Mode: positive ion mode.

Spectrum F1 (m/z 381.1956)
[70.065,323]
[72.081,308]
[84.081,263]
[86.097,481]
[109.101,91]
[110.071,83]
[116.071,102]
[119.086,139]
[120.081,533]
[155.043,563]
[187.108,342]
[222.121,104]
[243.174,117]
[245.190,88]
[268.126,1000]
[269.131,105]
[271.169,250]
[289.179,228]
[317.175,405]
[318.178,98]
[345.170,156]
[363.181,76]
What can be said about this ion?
Low-mass fragments fit 119.086 C9H11+, 116.071 C5H10NO2+, 109.101 C8H13+, 86.097 C5H12N+, 84.081 C5H10N+, 72.081 C4H10N+, 70.065 C4H8N+. Possible markers: 86.097 (leucine or isoleucine immonium), 84.081 (lysine or pipecolate immonium), 70.065 (proline immonium). tR 2.2 min.

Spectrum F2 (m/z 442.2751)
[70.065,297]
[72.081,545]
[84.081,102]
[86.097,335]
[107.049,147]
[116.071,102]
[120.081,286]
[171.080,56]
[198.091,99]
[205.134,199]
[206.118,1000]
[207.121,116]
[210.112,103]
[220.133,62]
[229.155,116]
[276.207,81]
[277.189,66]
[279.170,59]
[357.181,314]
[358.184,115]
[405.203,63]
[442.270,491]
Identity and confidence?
Low-mass fragments fit 116.071 C5H10NO2+, 86.097 C5H12N+, 84.081 C5H10N+, 72.081 C4H10N+, 70.065 C4H8N+. Possible markers: 86.097 (leucine or isoleucine immonium), 70.065 (proline immonium). tR 2.3 min.

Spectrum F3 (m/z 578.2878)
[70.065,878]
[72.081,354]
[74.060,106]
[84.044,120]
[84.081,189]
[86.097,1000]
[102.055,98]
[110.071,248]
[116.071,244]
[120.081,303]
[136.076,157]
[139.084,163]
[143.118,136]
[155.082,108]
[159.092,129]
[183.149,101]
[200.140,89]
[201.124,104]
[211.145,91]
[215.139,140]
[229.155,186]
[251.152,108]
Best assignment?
Low-mass fragments fit 159.092 C10H11N2+, 116.071 C5H10NO2+, 102.055 C4H8NO2+, 86.097 C5H12N+, 84.081 C5H10N+, 84.044 C4H6NO+, 74.060 C3H8NO+, 72.081 C4H10N+, 70.065 C4H8N+. Possible markers: 86.097 (leucine or isoleucine immonium), 84.081 (lysine or pipecolate immonium), 70.065 (proline immonium). tR 2.3 min.

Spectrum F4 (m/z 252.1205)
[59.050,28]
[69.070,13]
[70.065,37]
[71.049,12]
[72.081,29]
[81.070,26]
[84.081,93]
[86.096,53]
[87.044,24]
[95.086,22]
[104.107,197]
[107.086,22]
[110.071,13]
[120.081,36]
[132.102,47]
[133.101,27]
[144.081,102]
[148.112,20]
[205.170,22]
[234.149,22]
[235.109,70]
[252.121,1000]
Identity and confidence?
Ion formula probably C11H19NNaO4+. Another ion of the same compound would help confirm this. tR 2.3 min.
Annotated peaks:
  59.050 C3H7O+
  69.070 C5H9+
  70.065 C4H8N+
  71.049 C4H7O+
  72.081 C4H10N+
  81.070 C6H9+
  84.081 C5H10N+
  86.096 C5H12N+
  87.044 C4H7O2+
  95.086 C7H11+
  104.107 C5H14NO+
  107.086 C8H11+
  132.102 C6H14NO2+
  133.101 C10H13+
  144.081 C10H10N+
  148.112 C10H14N+
  252.121 C11H19NNaO4+ (precursor)

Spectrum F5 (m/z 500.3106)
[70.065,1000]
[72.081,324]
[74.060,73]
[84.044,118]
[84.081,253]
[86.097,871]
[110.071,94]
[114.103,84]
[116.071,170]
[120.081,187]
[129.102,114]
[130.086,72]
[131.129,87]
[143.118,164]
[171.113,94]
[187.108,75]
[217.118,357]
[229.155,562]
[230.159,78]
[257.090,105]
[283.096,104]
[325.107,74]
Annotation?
Likely formula C23H41N5O7 ([M+H]+, ion C23H42N5O7+). tR 2.4 min.
Annotated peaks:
  70.065 C4H8N+
  72.081 C4H10N+
  74.060 C3H8NO+
  84.044 C4H6NO+
  84.081 C5H10N+
  86.097 C5H12N+
  110.071 C5H8N3+
  114.103 C5H12N3+
  116.071 C5H10NO2+
  129.102 C6H13N2O+
  130.086 C6H12NO2+
  131.129 C5H15N4+
  143.118 C7H15N2O+
  171.113 C8H15N2O2+
  187.108 C8H15N2O3+
  217.118 C9H17N2O4+
  229.155 C11H21N2O3+

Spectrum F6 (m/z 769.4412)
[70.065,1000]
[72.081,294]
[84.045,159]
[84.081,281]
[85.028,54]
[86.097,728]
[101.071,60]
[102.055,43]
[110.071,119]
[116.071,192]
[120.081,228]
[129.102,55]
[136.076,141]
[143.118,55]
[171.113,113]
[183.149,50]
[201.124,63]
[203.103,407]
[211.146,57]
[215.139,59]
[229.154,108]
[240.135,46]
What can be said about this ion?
Likely formula C35H60N8O11 ([M+H]+, ion C35H61N8O11+). A better scan would help confirm this. tR 2.4 min.
Annotated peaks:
  70.065 C4H8N+
  72.081 C4H10N+
  84.045 C4H6NO+
  84.081 C5H10N+
  85.028 C4H5O2+
  86.097 C5H12N+
  101.071 C4H9N2O+
  102.055 C4H8NO2+
  110.071 C5H8N3+
  116.071 C5H10NO2+
  129.102 C6H13N2O+
  136.076 C8H10NO+
  143.118 C7H15N2O+
  171.113 C8H15N2O2+
  183.149 C10H19N2O+
  201.124 C9H17N2O3+
  203.103 C8H15N2O4+
  215.139 C10H19N2O3+
  229.154 C11H21N2O3+
  240.135 C11H18N3O3+

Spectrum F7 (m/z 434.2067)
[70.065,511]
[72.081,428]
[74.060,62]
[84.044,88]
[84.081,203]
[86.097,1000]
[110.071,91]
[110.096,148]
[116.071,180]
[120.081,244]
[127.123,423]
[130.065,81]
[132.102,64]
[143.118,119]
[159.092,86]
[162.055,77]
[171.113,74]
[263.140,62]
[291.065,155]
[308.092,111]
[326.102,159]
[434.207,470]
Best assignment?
Candidate ion formulas, none certain: C25H28N3O4+ 0.18. Low-mass fragments fit 159.092 C10H11N2+, 130.065 C9H8N+, 127.123 C7H15N2+, 116.071 C5H10NO2+, 110.096 C7H12N+, 86.097 C5H12N+, 84.081 C5H10N+, 84.044 C4H6NO+, 74.060 C3H8NO+, 72.081 C4H10N+, 70.065 C4H8N+. Possible markers: 86.097 (leucine or isoleucine immonium), 84.081 (lysine or pipecolate immonium), 70.065 (proline immonium). tR 2.5 min.

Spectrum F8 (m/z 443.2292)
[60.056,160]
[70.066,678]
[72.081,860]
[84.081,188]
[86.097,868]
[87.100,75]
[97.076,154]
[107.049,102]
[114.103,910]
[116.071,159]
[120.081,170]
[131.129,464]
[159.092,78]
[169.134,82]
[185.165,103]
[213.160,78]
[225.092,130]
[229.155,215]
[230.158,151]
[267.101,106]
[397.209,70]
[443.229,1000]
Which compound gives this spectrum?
Candidate ion formulas, none certain: C23H31N4O5+ 0.78. The first would be C23H30N4O5 as [M+H]+. Assuming C23H31N4O5+: fragment formulas: 267.101 C17H15O3+, 229.155 C11H21N2O3+, 225.092 C15H13O2+, 213.160 C11H21N2O2+, 185.165 C10H21N2O+, 169.134 C9H17N2O+, 159.092 C10H11N2+, 131.129 C5H15N4+, 116.071 C5H10NO2+, 114.103 C5H12N3+, 107.049 C7H7O+, 97.076 C5H9N2+, 86.097 C5H12N+, 84.081 C5H10N+, 72.081 C4H10N+, 70.066 C4H8N+. tR 2.6 min.

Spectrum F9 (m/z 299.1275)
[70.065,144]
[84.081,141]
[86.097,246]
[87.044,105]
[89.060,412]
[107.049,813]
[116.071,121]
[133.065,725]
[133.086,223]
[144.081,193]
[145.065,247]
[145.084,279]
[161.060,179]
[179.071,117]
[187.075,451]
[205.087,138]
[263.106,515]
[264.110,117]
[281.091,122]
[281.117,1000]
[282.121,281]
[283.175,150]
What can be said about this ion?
Losses from the precursor: H2O to 281.117, 2 H2O to 263.106. Low-mass fragments fit 144.081 C10H10N+, 116.071 C5H10NO2+, 89.060 C4H9O2+, 87.044 C4H7O2+, 86.097 C5H12N+, 84.081 C5H10N+, 70.065 C4H8N+. Possible markers: 89.060 (polyethylene glycol unit), 86.097 (leucine or isoleucine immonium). tR 2.8 min.

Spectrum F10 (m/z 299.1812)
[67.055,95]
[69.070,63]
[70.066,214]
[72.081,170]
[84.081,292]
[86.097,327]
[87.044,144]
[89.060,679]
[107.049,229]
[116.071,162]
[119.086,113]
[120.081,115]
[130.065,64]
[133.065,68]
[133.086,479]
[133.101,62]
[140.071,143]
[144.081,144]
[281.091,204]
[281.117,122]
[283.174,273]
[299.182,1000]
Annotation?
Low-mass fragments fit 133.101 C10H13+, 119.086 C9H11+, 89.060 C4H9O2+, 87.044 C4H7O2+, 86.097 C5H12N+, 84.081 C5H10N+, 72.081 C4H10N+, 70.066 C4H8N+, 69.070 C5H9+, 67.055 C5H7+. Possible markers: 89.060 (polyethylene glycol unit), 86.097 (leucine or isoleucine immonium), 84.081 (lysine or pipecolate immonium). tR 2.8 min.

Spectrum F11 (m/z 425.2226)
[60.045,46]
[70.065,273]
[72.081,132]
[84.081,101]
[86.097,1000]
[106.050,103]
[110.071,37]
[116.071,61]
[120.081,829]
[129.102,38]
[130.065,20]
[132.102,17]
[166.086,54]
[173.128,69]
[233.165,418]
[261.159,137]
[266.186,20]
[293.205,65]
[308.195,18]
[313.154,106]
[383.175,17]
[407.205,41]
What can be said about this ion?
Low-mass fragments fit 116.071 C5H10NO2+, 106.050 C3H8NO3+, 86.097 C5H12N+, 84.081 C5H10N+, 72.081 C4H10N+, 70.065 C4H8N+. Possible markers: 86.097 (leucine or isoleucine immonium), 70.065 (proline immonium). tR 3.0 min.

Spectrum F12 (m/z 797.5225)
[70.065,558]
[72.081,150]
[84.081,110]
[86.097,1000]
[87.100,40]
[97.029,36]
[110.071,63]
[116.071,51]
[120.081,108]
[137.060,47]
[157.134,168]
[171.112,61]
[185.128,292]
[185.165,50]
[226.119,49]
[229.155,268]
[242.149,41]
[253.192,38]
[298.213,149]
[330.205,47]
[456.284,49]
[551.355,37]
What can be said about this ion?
Low-mass fragments fit 116.071 C5H10NO2+, 86.097 C5H12N+, 84.081 C5H10N+, 72.081 C4H10N+, 70.065 C4H8N+. Possible markers: 86.097 (leucine or isoleucine immonium), 70.065 (proline immonium). tR 3.0 min.

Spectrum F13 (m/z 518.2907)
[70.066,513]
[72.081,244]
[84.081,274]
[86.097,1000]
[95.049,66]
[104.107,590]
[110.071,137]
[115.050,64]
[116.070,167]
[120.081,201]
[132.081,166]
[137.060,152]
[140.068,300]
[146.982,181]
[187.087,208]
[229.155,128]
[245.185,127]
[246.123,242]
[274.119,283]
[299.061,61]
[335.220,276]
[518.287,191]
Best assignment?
Low-mass fragments fit 132.081 C9H10N+, 116.070 C5H10NO2+, 104.107 C5H14NO+, 86.097 C5H12N+, 84.081 C5H10N+, 72.081 C4H10N+, 70.066 C4H8N+. Possible markers: 104.107 (choline), 86.097 (leucine or isoleucine immonium), 84.081 (lysine or pipecolate immonium). tR 3.2 min.

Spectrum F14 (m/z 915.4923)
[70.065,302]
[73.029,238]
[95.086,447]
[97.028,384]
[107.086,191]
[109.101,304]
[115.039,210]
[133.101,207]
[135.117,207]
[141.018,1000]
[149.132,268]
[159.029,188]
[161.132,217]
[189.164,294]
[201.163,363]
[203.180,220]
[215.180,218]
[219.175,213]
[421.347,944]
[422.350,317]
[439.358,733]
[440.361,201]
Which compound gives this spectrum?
Low-mass fragments fit 161.132 C12H17+, 149.132 C11H17+, 135.117 C10H15+, 133.101 C10H13+, 115.039 C5H7O3+, 109.101 C8H13+, 107.086 C8H11+, 95.086 C7H11+, 73.029 C3H5O2+, 70.065 C4H8N+. Possible markers: 70.065 (proline immonium). tR 3.3 min.

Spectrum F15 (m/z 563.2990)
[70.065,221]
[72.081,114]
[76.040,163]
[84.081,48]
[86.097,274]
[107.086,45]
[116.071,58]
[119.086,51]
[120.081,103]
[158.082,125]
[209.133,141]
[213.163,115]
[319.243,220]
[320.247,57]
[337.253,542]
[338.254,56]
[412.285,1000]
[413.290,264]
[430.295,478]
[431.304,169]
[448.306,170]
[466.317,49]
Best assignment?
Ion formula C26H47N2O9S+; adduct and structure open. tR 3.4 min.
Annotated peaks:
  70.065 C4H8N+
  72.081 C4H10N+
  76.040 C2H6NO2+
  84.081 C5H10N+
  86.097 C5H12N+
  107.086 C8H11+
  116.071 C5H10NO2+
  119.086 C9H11+
  158.082 C7H12NO3+
  213.163 C16H21+
  466.317 C26H44NO6+ (loss of H3NO3S)

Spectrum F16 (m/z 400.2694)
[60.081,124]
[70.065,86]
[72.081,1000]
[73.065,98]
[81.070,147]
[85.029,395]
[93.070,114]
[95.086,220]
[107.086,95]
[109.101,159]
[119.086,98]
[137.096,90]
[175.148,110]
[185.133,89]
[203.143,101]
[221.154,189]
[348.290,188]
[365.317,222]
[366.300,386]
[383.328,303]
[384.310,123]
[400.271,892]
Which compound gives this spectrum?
Tentatively the lipid CAR 14:2;O2 (C21H37NO6, [M+H]+). tR 3.6 min.
Annotated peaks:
  60.081 C3H10N+
  70.065 C4H8N+
  72.081 C4H10N+
  73.065 C4H9O+
  81.070 C6H9+
  85.029 C4H5O2+
  93.070 C7H9+
  95.086 C7H11+
  107.086 C8H11+
  109.101 C8H13+
  119.086 C9H11+
  137.096 C9H13O+
  175.148 C13H19+
  185.133 C14H17+
  203.143 C14H19O+
  221.154 C14H21O2+
  400.271 C21H38NO6+ (precursor)

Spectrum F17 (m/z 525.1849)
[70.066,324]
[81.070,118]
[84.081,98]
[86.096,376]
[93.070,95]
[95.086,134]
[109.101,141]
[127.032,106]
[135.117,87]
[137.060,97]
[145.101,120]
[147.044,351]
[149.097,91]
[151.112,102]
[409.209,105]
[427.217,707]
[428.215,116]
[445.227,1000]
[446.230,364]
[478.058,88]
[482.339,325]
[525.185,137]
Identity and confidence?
Losses from the precursor: SO3 to 445.227. Low-mass fragments fit 151.112 C10H15O+, 149.097 C10H13O+, 145.101 C11H13+, 135.117 C10H15+, 109.101 C8H13+, 95.086 C7H11+, 93.070 C7H9+, 86.096 C5H12N+, 84.081 C5H10N+, 81.070 C6H9+, 70.066 C4H8N+. Possible markers: 86.096 (leucine or isoleucine immonium), 70.066 (proline immonium). tR 3.7 min.

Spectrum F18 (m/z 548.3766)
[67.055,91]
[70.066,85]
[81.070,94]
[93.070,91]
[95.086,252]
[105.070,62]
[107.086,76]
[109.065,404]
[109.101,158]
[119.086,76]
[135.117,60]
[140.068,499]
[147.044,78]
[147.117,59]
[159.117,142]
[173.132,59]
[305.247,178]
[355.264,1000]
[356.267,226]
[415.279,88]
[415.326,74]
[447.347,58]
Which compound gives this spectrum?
Low-mass fragments fit 173.132 C13H17+, 159.117 C12H15+, 147.117 C11H15+, 135.117 C10H15+, 119.086 C9H11+, 109.101 C8H13+, 107.086 C8H11+, 105.070 C8H9+, 95.086 C7H11+, 93.070 C7H9+, 81.070 C6H9+, 70.066 C4H8N+, 67.055 C5H7+. tR 4.1 min.

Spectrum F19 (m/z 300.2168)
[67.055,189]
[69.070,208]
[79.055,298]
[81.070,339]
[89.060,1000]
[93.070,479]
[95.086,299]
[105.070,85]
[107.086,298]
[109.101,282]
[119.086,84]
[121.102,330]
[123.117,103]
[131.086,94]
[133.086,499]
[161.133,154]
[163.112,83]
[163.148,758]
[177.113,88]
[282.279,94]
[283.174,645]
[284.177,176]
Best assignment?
Likely formula C16H26O4 ([M+NH4]+, ion C16H30NO4+). A better scan would help confirm this. tR 4.2 min.
Annotated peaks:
  67.055 C5H7+
  69.070 C5H9+
  79.055 C6H7+
  81.070 C6H9+
  93.070 C7H9+
  95.086 C7H11+
  105.070 C8H9+
  107.086 C8H11+
  109.101 C8H13+
  119.086 C9H11+
  121.102 C9H13+
  123.117 C9H15+
  131.086 C10H11+
  161.133 C12H17+
  163.112 C11H15O+
  163.148 C12H19+

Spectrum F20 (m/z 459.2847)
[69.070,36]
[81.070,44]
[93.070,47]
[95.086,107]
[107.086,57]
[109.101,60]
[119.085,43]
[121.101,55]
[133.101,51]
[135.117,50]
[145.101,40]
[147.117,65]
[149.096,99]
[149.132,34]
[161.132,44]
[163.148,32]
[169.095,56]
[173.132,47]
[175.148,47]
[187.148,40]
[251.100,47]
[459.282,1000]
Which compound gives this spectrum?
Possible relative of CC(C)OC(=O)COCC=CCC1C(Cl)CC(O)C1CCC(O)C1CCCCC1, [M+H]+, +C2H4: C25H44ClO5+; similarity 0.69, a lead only. Candidate ion formulas, none certain: C24H44O6P+ 0.10. Low-mass fragments fit 173.132 C13H17+, 163.148 C12H19+, 161.132 C12H17+, 149.132 C11H17+, 147.117 C11H15+, 145.101 C11H13+, 135.117 C10H15+, 133.101 C10H13+, 121.101 C9H13+, 119.085 C9H11+, 109.101 C8H13+, 107.086 C8H11+, 95.086 C7H11+, 93.070 C7H9+, 81.070 C6H9+, 69.070 C5H9+. tR 4.4 min.

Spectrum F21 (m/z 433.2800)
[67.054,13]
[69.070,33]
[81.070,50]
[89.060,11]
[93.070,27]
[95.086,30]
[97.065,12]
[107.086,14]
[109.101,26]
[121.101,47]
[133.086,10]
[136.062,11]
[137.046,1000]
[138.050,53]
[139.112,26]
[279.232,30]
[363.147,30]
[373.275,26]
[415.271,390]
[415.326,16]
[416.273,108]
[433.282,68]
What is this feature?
Ion formula probably C23H37N4O4+. tR 4.6 min.
Annotated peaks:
  81.070 C6H9+
  121.101 C9H13+
  137.046 C5H5N4O+
  415.271 C23H35N4O3+ (loss of H2O)
  433.282 C23H37N4O4+ (precursor)

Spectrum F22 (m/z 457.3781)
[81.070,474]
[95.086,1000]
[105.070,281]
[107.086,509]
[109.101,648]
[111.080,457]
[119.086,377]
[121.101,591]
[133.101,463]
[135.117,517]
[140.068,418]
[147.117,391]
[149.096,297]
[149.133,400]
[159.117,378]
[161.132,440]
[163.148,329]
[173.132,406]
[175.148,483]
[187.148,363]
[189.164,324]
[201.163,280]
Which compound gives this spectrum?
Candidate ion formulas, none certain: C29H49N2O2+ 0.48. Low-mass fragments fit 173.132 C13H17+, 163.148 C12H19+, 161.132 C12H17+, 159.117 C12H15+, 149.133 C11H17+, 147.117 C11H15+, 135.117 C10H15+, 133.101 C10H13+, 121.101 C9H13+, 119.086 C9H11+, 109.101 C8H13+, 107.086 C8H11+, 105.070 C8H9+, 95.086 C7H11+, 81.070 C6H9+. tR 4.7 min.

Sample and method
Organism: Mus musculus
Instrument: QExactive
Strain: DBA/2J
Time: 1 week
Material: feces
Title: Mouse Paroxetine administration
Keywords: fecal metabolome, paroxetine, mouse
